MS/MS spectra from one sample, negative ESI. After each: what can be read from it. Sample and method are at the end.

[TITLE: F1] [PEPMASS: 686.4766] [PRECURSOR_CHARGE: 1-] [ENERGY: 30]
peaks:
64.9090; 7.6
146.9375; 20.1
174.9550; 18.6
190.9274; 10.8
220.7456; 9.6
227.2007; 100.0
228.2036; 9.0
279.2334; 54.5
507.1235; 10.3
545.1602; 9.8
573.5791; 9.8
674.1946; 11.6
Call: Composition C37H69NO8P-; not identified further. Retention 1870 s.

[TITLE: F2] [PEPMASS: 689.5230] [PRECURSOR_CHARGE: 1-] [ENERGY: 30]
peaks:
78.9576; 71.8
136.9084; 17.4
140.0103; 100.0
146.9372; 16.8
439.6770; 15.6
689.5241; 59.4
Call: Best ion formula, uncertain: C37H74N2O7P-. Retention 1935 s.

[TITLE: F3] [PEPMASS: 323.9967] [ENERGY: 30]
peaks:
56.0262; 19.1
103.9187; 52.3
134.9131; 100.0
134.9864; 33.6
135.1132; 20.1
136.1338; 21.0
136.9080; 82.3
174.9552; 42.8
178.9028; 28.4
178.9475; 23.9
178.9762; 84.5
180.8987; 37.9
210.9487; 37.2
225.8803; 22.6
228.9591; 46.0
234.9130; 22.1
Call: Likely inorganic or metal-containing ion. Estimated probability 0.80. Retention 2021 s.

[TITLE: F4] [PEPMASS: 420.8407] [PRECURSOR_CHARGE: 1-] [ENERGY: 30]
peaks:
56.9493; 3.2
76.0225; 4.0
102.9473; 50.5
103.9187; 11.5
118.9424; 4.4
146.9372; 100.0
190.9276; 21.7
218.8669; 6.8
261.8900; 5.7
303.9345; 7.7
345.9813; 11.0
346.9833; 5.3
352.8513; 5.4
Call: Likely inorganic or metal-containing ion. Estimated probability 0.80. Retention 2021 s.

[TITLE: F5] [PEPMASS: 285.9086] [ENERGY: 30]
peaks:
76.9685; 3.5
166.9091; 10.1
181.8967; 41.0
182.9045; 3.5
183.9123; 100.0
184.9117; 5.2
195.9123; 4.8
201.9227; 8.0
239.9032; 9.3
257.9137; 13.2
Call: Likely inorganic or metal-containing ion. Estimated probability 0.80. Retention 2049 s.

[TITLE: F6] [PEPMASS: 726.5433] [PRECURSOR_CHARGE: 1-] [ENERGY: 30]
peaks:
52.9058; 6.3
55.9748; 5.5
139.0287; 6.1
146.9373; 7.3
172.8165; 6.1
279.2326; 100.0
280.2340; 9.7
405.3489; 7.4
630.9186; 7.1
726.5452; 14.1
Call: Composition C41H77NO7P-; not identified further. This scan alone may not settle the call. Retention 2119 s.

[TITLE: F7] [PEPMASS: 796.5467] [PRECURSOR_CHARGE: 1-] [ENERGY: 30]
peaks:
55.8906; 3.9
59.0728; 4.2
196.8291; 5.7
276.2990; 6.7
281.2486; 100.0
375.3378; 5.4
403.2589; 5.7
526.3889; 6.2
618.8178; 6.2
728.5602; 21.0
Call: Likely the lipid PE O-36:2 (C41H80NO7P, [M-H+HCOONa]-). Another ion of the same compound would help confirm this. Estimated probability 0.89. Retention 2297 s.
Peaks:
281.2486 C18H33O2-

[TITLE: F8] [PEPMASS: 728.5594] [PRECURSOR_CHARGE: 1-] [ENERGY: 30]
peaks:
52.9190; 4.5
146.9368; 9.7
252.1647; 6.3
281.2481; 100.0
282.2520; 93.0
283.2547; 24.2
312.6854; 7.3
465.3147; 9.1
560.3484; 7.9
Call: Composition C41H79NO7P-; not identified further. This scan alone may not settle the call. Retention 2297 s.

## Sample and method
Species named by the depositors: Reticulitermes speratus
MS platform: Q Exactive
This injection: isolate: WMC_MT552; organism: Reticulitermes speratus; tissue: Worker midgut content
